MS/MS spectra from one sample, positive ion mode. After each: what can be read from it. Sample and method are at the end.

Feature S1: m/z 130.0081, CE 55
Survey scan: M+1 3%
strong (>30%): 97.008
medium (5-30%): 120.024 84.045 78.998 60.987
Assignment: Likely aluminium adduct ion: AlC3H5NO3+. Observed at 1.4 min.

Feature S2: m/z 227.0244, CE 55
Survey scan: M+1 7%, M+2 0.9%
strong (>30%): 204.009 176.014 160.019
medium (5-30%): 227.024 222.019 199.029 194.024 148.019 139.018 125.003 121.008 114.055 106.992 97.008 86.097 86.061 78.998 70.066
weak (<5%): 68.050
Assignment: Formula: undetermined. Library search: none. Observed at 1.4 min.

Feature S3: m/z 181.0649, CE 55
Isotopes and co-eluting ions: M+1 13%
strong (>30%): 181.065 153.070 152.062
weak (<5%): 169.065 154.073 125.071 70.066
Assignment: C13H9O+; most likely C13H8O as [M+H]+. No structure assigned. Observed at 1.4 min.
Annotated peaks: 152.062 = C12H8+• | 153.070 = C12H9+ (loss of CO)
Chance of each structure for C13H8O [M+H]+: Fluorenone, O=C1c2ccccc2-c2ccccc21: 42% | Phenalen-1-one, O=C1C=Cc2cccc3cccc1c23: 6% | not listed: 52%

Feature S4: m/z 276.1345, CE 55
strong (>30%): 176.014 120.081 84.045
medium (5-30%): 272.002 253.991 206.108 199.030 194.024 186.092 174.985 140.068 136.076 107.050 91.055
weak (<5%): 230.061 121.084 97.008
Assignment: Tentative composition C14H18N3O3+. The spectrum may be mixed. Observed at 1.4 min.
Annotated peaks: 84.045 = C4H6NO+ | 91.055 = C7H7+ | 107.050 = C7H7O+ | 120.081 = C8H10N+ | 136.076 = C8H10NO+ | 186.092 = C12H12NO+ (loss of C2H6N2O2)

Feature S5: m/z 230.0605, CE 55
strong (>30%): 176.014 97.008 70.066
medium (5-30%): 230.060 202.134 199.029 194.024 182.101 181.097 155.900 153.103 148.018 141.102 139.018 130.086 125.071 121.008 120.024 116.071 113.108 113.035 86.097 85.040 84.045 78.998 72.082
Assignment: By mass alone: 130.086 C6H12NO2+, 125.071 C6H9N2O+, 116.071 C5H10NO2+, 113.035 C4H5N2O2+, 85.040 C3H5N2O+, 84.045 C4H6NO+, 72.082 C4H10N+, 70.066 C4H8N+. Formula: undetermined. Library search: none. The spectrum may be mixed. Observed at 1.4 min.

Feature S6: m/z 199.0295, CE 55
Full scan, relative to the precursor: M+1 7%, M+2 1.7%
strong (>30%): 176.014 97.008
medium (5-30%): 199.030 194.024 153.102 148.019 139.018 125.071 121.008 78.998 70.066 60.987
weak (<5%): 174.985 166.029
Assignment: Formula: undetermined. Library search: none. Observed at 1.4 min.

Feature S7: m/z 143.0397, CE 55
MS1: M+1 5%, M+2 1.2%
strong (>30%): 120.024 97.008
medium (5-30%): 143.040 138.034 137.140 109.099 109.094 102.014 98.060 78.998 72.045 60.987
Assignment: By mass alone: 98.060 C5H8NO+, 72.045 C3H6NO+. Formula: undetermined. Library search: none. Observed at 1.4 min.

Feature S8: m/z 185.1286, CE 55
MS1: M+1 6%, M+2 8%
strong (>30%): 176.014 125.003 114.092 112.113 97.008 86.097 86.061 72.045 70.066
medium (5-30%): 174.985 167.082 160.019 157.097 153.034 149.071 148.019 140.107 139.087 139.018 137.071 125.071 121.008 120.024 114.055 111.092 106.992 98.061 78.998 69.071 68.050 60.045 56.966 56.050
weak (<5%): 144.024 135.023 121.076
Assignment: Tentative composition C9H17N2O2+. Likely class: Carboxylic acids and derivatives. Observed at 1.4 min.
Annotated peaks: 56.050 = C3H6N+ | 60.045 = C2H6NO+ | 68.050 = C4H6N+ | 69.071 = C5H9+ | 70.066 = C4H8N+ | 72.045 = C3H6NO+ | 86.061 = C4H8NO+ (loss of C5H9NO) | 86.097 = C5H12N+ (loss of C4H5NO2) | 98.061 = C5H8NO+ (loss of C4H9NO) | 111.092 = C6H11N2+ (loss of C3H6O2) | 112.113 = C7H14N+ (loss of C2H3NO2) | 114.055 = C5H8NO2+ (loss of C4H9N) | 114.092 = C6H12NO+ (loss of C3H5NO) | 121.076 = C7H9N2+ (loss of C2H8O2) | 125.071 = C6H9N2O+ (loss of C3H8O) | 137.071 = C7H9N2O+ (loss of C2H8O) | 139.087 = C7H11N2O+ (loss of C2H6O) | 140.107 = C8H14NO+ (loss of CH3NO) | 157.097 = C7H13N2O2+ (loss of C2H4)

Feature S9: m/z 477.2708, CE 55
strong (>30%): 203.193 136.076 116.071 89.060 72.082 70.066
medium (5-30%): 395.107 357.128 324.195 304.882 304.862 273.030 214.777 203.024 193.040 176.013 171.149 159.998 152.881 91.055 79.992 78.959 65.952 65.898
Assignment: Tentative composition C24H37N4O6+. Observed at 1.5 min.
Annotated peaks: 70.066 = C4H8N+ | 72.082 = C4H10N+ | 91.055 = C7H7+ | 116.071 = C5H10NO2+ | 136.076 = C8H10NO+ | 171.149 = C9H19N2O+ | 324.195 = C18H28O5+•

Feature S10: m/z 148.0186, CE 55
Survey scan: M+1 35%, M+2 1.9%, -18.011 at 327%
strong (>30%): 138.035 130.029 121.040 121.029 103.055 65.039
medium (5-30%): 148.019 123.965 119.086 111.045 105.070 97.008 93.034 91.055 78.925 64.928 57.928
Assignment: Formula: undetermined. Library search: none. Observed at 1.5 min.

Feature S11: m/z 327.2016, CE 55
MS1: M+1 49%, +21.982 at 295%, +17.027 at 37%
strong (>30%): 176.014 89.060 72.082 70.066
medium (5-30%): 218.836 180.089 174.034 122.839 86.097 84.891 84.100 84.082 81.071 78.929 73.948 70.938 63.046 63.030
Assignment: By mass alone: 89.060 C4H9O2+, 86.097 C5H12N+, 84.082 C5H10N+, 81.071 C6H9+. Formula: undetermined. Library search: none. Observed at 1.5 min.

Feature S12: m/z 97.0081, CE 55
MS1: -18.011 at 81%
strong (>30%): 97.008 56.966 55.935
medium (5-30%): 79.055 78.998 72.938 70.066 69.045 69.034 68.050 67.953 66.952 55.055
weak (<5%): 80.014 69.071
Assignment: Reads as inorganic or metal-containing ion. Observed at 1.5 min.

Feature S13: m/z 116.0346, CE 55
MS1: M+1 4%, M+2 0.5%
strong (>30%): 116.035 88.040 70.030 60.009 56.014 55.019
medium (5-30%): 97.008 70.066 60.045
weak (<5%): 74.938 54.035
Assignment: C4H6NO3+; most likely C4H5NO3 as [M+H]+. No structure assigned. Observed at 1.5 min.
Annotated peaks: 54.035 = C3H4N+ (loss of CH2O3) | 55.019 = C3H3O+ (loss of CH3NO2) | 56.014 = C2H2NO+ (loss of C2H4O2) | 60.009 = CH2NO2+ (loss of C3H4O) | 60.045 = C2H6NO+ (loss of C2O2) | 70.030 = C3H4NO+ (loss of CH2O2) | 88.040 = C3H6NO2+ (loss of CO) | 116.035 = C4H6NO3+ (precursor)
Chance of each structure for C4H5NO3 [M+H]+: N-Hydroxysuccinimide, O=C1CCC(=O)N1O: 27% | not listed: 73%

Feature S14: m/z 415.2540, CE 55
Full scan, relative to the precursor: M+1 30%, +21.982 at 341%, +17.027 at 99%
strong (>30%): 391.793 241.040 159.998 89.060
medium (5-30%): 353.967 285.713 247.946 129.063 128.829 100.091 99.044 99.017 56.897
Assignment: [M+H]+ of C18H38O10; best candidate, uncertain: Nonaethylene glycol, OCCOCCOCCOCCOCCOCCOCCOCCOCCO. Much of the strong signal is not assigned to this ion. Observed at 1.5 min.

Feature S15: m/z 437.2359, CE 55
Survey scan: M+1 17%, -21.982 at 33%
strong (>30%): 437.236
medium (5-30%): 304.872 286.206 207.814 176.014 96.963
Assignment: Tentative composition C18H38NaO10+. Another ion of the same compound would help confirm this. Observed at 1.5 min.

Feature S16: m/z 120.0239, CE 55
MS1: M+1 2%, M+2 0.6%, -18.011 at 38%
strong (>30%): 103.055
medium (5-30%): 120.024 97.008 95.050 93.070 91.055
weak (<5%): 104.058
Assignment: Formula: undetermined. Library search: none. Observed at 1.5 min.

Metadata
Organism or sample type: Bacteroides fragilis
Acquired on: Thermo Q-Exactive HF
Sample: time: 24 h; material: microbial cells; method: Fmoc-derivatization-LC-HRMS; treatment: 13C-labelled inulin tracer; strain: ATCC 25285; sample source: Bacteroides fragilis cells
Title: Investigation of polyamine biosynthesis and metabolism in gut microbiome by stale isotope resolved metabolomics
